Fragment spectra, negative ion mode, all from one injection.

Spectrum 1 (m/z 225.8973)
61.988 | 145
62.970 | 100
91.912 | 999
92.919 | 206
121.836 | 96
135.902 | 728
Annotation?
Likely inorganic or metal-containing ion. Retention time: 2.6 min. Collision energy 35.

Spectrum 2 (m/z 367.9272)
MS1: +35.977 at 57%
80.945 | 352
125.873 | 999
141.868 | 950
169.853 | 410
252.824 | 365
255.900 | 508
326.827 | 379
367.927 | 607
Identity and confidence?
Likely inorganic or metal-containing ion. Retention time: 2.6 min. Collision energy 35.

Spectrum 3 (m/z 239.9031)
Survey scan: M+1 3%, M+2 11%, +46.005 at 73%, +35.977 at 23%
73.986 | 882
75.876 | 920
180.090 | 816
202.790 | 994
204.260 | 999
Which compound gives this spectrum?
Likely inorganic or metal-containing ion. Retention time: 2.6 min. Collision energy 35.

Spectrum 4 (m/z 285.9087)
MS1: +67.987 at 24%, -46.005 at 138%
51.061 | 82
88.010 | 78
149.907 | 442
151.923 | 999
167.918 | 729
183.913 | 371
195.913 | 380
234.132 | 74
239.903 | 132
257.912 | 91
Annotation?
Likely inorganic or metal-containing ion. Retention time: 2.6 min. Collision energy 35.

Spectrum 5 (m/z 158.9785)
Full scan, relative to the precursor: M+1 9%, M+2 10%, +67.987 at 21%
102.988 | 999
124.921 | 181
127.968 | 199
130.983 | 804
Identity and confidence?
Probably not a sample metabolite as such: magnesium adduct ion, MgC3H3O6-. A better scan would help confirm this. Retention time: 2.6 min. Collision energy 35.

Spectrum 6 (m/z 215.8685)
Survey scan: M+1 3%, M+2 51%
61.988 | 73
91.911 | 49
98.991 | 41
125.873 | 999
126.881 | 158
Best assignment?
Likely inorganic or metal-containing ion. Retention time: 2.6 min. Collision energy 35.

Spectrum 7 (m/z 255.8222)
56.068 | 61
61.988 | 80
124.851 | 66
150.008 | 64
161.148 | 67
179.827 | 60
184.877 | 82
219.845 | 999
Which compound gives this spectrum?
Likely inorganic or metal-containing ion. A better scan would help confirm this. Retention time: 2.6 min. Collision energy 35.

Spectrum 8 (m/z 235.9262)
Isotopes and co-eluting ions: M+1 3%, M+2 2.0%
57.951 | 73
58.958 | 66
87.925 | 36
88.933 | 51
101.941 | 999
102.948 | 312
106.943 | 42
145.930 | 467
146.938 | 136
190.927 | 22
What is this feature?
Likely inorganic or metal-containing ion. Retention time: 2.6 min. Collision energy 35.

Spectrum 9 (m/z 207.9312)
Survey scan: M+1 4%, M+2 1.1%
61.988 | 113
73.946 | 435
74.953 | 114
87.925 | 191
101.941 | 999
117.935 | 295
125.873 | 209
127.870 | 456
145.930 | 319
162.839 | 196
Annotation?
Likely inorganic or metal-containing ion. Retention time: 2.6 min. Collision energy 35.

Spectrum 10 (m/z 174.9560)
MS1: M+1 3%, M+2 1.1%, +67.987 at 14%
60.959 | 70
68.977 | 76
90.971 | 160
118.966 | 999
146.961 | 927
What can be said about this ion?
Probably not a sample metabolite as such: calcium adduct ion, CaC3H3O6-. Retention time: 2.6 min. Collision energy 35.

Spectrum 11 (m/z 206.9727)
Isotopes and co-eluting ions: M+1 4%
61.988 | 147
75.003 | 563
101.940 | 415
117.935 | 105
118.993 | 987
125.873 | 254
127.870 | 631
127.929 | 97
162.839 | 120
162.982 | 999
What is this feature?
Likely inorganic or metal-containing ion. Retention time: 2.6 min. Collision energy 35.

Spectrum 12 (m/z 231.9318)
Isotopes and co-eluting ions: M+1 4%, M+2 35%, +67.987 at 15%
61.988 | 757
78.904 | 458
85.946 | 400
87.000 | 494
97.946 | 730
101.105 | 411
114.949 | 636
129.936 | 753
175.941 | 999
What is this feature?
Likely inorganic or metal-containing ion. Retention time: 2.6 min. Collision energy 35.

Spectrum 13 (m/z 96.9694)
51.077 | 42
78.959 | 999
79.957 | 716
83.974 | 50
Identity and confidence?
Likely inorganic or metal-containing ion. The spectrum may be mixed. Retention time: 2.6 min. Collision energy 35.

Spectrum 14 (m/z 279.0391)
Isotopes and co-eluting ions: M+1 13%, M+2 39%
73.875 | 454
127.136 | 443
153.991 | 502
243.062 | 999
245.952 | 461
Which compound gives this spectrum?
Ion formula probably C9H12ClN2O6-. Retention time: 2.6 min. Collision energy 35.

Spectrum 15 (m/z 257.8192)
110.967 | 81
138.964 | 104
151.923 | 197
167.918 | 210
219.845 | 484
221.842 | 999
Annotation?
Likely inorganic or metal-containing ion. Retention time: 2.6 min. Collision energy 35.

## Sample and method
Species: Vibrio cholerae
MS platform: Thermo Fusion Orbitrap
Run details: method: rp neg; material: bacterial cells; strain: N16961 background; sample source: Bacterial origin; factor: mutanat
Study: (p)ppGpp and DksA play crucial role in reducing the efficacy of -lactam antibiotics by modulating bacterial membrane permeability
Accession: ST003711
